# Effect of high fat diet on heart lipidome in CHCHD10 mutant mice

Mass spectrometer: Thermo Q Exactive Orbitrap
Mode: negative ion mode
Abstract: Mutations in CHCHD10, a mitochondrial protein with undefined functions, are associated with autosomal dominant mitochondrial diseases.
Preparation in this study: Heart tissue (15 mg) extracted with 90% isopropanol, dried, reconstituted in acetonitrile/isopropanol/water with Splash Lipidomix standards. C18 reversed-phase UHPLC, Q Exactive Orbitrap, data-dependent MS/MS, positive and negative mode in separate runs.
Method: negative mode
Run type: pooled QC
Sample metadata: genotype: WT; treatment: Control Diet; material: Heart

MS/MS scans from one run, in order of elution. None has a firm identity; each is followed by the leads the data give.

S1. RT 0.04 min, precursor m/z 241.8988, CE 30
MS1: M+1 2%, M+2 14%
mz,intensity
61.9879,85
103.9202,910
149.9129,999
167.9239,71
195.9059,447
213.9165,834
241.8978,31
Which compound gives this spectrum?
Likely inorganic or metal-containing ion.

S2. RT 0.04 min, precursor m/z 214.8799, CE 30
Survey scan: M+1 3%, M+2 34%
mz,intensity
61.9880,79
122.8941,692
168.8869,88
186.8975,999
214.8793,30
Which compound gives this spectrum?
Likely inorganic or metal-containing ion.

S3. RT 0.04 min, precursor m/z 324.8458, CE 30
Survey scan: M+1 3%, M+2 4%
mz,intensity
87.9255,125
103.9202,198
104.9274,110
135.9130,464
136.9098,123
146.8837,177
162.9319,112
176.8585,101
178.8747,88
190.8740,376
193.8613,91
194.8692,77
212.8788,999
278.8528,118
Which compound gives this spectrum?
Likely inorganic or metal-containing ion.

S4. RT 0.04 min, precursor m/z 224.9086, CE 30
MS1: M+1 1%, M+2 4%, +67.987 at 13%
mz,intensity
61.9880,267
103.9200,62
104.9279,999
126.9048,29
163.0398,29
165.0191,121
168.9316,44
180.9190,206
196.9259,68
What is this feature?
Likely inorganic or metal-containing ion.

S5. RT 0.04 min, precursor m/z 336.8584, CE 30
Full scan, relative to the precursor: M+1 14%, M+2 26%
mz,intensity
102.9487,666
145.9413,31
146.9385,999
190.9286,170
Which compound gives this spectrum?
Likely inorganic or metal-containing ion.

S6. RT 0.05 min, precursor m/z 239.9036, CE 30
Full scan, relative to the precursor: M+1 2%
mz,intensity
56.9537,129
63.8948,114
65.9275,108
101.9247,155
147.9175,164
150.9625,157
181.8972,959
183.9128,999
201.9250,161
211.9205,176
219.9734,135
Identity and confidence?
Likely inorganic or metal-containing ion.

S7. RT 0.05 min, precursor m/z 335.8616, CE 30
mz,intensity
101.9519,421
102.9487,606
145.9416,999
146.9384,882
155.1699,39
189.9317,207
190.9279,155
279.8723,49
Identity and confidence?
Likely inorganic or metal-containing ion.

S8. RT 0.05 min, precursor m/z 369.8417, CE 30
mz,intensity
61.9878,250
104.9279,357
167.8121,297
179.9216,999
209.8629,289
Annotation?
Likely inorganic or metal-containing ion.

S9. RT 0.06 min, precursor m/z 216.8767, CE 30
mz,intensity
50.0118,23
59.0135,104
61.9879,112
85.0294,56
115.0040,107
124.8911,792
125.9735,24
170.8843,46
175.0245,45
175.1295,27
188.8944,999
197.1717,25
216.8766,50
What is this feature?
Likely inorganic or metal-containing ion.

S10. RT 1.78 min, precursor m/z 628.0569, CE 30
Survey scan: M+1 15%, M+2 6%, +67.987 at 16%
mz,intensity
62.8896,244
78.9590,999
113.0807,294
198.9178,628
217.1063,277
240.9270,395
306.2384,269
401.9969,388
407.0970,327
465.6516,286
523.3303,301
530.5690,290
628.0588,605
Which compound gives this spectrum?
Likely inorganic or metal-containing ion. A better scan would help confirm this.

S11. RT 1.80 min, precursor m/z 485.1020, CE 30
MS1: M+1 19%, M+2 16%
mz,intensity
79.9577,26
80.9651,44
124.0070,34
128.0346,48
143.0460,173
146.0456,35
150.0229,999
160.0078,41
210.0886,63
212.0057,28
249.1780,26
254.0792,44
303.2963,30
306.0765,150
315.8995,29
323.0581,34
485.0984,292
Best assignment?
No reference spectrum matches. Formula candidates: C15H25N4O10S2- (83% of fragment height). The first would be C15H26N4O10S2 as [M-H]-.

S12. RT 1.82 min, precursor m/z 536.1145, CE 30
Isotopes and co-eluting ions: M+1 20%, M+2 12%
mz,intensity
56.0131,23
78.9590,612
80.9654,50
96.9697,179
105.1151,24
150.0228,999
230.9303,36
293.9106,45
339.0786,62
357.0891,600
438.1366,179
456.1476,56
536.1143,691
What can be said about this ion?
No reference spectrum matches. Formula candidates: C24H27NO9PS- (90% of fragment height). The first would be C24H28NO9PS as [M-H]-. Under C24H27NO9PS-: peaks explained: 150.0228 C4H8NO3S-, 78.9590 O3P-. Neutral losses: H3PO4 to 438.1366.

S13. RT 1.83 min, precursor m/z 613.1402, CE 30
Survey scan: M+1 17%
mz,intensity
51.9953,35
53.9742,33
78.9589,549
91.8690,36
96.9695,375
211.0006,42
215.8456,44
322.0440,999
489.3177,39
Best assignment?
Likely CMP-N-acetyl-beta-neuraminate, CC(=O)NC1C(O)CC(OP(=O)(O)OCC2OC(n3ccc(N)nc3=O)C(O)C2O)(C(=O)O)OC1C(O)C(O)CO (C20H31N4O16P, [M-H]-). Likely class: Pyrimidine nucleotides.
Possible structures for C20H31N4O16P [M-H]- (probability): CMP-N-acetyl-beta-neuraminate, CC(=O)NC1C(O)CC(OP(=O)(O)OCC2OC(n3ccc(N)nc3=O)C(O)C2O)(C(=O)O)OC1C(O)C(O)CO 75%; other 25%

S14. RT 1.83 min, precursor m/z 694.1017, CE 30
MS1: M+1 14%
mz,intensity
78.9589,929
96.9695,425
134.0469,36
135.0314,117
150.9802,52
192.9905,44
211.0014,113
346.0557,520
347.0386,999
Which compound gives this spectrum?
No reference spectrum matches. Formula: undetermined.

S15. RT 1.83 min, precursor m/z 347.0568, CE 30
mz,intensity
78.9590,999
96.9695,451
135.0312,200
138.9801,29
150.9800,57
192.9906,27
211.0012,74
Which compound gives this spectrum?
Likely inorganic or metal-containing ion. The spectrum may be mixed.

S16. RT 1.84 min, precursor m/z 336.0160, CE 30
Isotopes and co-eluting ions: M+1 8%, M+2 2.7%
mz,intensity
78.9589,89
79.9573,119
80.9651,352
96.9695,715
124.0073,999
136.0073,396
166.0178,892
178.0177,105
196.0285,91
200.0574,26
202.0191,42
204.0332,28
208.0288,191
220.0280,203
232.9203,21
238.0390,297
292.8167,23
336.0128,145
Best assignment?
Fragments: 166.0178 C4H8NO4S-, 136.0073 C3H6NO3S-, 124.0073 C2H6NO3S-, 96.9695 H2O4P-. C7H15NO10PS-; most likely C7H16NO10PS as [M-H]-. No structure assigned. Likely class: Organic phosphoric acids and derivatives.
Possible structures for C7H16NO10PS [M-H]- (probability): O=C(COP(=O)(O)O)C(O)C(O)CNCCS(=O)(=O)O (in silico) 11%; other 89%
